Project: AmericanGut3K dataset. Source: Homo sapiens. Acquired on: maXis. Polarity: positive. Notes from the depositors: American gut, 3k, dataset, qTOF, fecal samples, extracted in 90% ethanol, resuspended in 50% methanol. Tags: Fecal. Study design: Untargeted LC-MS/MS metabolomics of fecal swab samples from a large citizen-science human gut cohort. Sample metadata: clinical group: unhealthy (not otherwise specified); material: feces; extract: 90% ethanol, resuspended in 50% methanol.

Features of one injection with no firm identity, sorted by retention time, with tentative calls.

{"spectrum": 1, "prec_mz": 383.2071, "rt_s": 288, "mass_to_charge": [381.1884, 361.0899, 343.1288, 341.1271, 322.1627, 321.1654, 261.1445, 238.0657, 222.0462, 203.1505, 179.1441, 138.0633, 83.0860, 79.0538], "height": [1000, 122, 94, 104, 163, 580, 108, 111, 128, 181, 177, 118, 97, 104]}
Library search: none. No formula scored well. Fragments with one fitting formula: 83.0860 C6H11+, 79.0538 C6H7+.

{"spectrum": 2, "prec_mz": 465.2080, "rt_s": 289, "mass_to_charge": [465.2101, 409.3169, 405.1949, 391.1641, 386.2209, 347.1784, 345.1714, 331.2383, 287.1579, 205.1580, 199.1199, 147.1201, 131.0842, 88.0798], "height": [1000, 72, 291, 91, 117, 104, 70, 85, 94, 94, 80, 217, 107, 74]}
Ion formula probably C22H34NaO9+. This scan alone may not settle the call.

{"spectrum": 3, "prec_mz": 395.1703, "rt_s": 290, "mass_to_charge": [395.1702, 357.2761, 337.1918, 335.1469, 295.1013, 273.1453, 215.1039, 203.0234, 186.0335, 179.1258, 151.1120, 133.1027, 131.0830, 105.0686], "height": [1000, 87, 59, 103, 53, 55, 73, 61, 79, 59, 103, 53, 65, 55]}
Ion formula probably C20H27O8+.

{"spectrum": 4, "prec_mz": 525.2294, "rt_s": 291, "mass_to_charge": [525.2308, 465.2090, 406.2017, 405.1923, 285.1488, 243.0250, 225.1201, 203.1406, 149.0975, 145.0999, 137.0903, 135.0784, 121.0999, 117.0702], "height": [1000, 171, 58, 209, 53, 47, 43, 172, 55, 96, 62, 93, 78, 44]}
Ion formula probably C24H38NaO11+. This scan alone may not settle the call.
Peaks:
117.0702: C9H9+
121.0999: C9H13+
135.0784: C7H12NaO+
145.0999: C11H13+
203.1406: C12H20NaO+
285.1488: C18H21O3+
405.1923: C22H29O7+
465.2090: C22H34NaO9+ (C2H4O2 lost)
525.2308: C24H38NaO11+ (precursor)

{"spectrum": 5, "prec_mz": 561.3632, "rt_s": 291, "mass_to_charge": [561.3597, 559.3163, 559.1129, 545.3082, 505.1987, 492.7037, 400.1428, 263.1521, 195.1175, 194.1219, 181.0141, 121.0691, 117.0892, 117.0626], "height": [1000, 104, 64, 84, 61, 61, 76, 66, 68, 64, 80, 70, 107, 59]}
Ion formula probably C27H54NaO10+. Another ion of the same compound would help confirm this.

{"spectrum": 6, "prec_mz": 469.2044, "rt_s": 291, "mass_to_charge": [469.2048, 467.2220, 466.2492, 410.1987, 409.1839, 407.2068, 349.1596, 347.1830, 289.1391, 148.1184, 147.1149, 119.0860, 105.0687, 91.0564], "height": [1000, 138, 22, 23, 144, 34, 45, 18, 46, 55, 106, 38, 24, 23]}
Ion formula probably C21H34NaO10+.
Peaks:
105.0687: C8H9+
119.0860: C9H11+
289.1391: C15H22NaO4+
349.1596: C17H26NaO6+
469.2048: C21H34NaO10+ (precursor)

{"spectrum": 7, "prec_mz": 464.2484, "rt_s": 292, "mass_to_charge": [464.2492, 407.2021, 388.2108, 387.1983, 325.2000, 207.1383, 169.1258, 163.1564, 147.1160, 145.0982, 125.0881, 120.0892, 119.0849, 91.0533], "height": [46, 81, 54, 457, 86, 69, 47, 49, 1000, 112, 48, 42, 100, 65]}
Ion formula probably C21H38NO10+.
Peaks:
91.0533: C7H7+
119.0849: C9H11+
147.1160: C11H15+
207.1383: C13H19O2+
325.2000: C18H29O5+
387.1983: C19H31O8+ (C2H7NO2 lost)
464.2492: C21H38NO10+ (precursor)

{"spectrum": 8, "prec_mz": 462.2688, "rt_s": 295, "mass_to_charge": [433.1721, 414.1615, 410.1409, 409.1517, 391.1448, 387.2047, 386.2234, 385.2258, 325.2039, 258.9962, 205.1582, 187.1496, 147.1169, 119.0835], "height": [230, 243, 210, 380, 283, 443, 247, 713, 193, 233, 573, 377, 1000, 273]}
Ion formula C22H40NO9+; adduct and structure open. This scan alone may not settle the call.

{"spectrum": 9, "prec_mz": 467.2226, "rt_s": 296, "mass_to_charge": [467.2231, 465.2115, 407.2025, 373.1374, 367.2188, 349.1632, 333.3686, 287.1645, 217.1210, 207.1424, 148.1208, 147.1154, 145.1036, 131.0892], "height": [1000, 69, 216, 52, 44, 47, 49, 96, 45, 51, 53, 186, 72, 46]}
Ion formula probably C22H36NaO9+. This scan alone may not settle the call.

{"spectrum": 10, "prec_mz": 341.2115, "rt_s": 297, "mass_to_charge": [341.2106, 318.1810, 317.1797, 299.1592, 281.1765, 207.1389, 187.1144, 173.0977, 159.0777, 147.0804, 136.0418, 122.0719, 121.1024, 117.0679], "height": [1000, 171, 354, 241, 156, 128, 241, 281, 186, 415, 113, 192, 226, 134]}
Ion formula C22H29O3+; adduct and structure open.

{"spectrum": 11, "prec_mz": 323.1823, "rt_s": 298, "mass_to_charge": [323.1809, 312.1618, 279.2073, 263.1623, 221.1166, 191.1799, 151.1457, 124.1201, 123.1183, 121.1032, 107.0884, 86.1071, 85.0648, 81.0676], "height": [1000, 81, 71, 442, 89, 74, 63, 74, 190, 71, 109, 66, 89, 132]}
Ion formula probably C16H28NaO5+.
Peaks:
85.0648: C5H9O+
191.1799: C14H23+
221.1166: C13H17O3+
263.1623: C14H24NaO3+ (C2H4O2 lost)
323.1809: C16H28NaO5+ (precursor)

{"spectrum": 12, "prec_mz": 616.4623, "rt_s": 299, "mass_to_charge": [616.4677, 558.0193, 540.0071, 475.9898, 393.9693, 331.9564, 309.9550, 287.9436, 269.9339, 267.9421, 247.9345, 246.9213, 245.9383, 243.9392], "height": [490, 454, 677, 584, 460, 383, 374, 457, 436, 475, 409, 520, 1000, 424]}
Ion formula probably C30H66NO11+. This scan alone may not settle the call. Some main peaks are unassigned, so the spectrum may be mixed.

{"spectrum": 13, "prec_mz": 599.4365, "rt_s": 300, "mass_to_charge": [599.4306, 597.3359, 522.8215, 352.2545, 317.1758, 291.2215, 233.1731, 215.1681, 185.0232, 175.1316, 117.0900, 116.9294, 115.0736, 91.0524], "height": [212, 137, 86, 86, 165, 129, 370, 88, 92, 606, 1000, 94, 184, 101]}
Tentatively PPG (10), CC(O)COC(C)COC(C)COC(C)COC(C)COC(C)COC(C)COC(C)COC(C)COC(C)CO (C30H62O11, [M+H]+).
Possible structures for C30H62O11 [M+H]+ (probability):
PPG (10), CC(O)COC(C)COC(C)COC(C)COC(C)COC(C)COC(C)COC(C)COC(C)COC(C)CO: 0.52
CC(O)COC(C)COC(C)COC(C)COC(C)COCC(C)OCC(C)OCC(C)OCC(C)OCC(C)O: 0.16
something else: 0.32
Peaks:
117.0900: C6H13O2+
175.1316: C9H19O3+
233.1731: C12H25O4+
317.1758: C19H25O4+
599.4306: C30H63O11+ (precursor)

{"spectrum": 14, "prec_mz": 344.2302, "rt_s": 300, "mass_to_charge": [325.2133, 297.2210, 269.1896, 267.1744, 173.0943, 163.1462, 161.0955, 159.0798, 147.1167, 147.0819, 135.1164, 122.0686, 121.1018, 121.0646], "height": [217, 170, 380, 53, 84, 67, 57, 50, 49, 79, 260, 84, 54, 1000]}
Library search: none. No formula scored well. Fragments with one fitting formula: 135.1164 C10H15+, 121.1018 C9H13+.

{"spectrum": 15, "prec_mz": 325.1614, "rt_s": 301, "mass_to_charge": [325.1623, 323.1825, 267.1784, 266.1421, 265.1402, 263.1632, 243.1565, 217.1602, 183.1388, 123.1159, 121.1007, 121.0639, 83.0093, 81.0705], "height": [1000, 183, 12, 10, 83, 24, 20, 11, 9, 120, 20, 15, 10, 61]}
Ion C15H26NaO6+, likely [M+Na]+ of C15H26O6; structure open.
Possible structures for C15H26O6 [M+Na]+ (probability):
2,2-bis(acetyloxymethyl)heptyl acetate, CCCCCC(COC(C)=O)(COC(C)=O)COC(C)=O: 0.08
(3,6-diacetyloxy-2,4-dimethylheptyl) acetate, CC(=O)OCC(C)C(OC(C)=O)C(C)CC(C)OC(C)=O: 0.08
something else: 0.84
Peaks:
81.0705: C6H9+
83.0093: C2H4NaO2+
121.0639: C8H9O+
121.1007: C9H13+
123.1159: C9H15+
243.1565: C11H24NaO4+ (C4H2O2 lost)
265.1402: C13H22NaO4+ (C2H4O2 lost)
325.1623: C15H26NaO6+ (precursor)
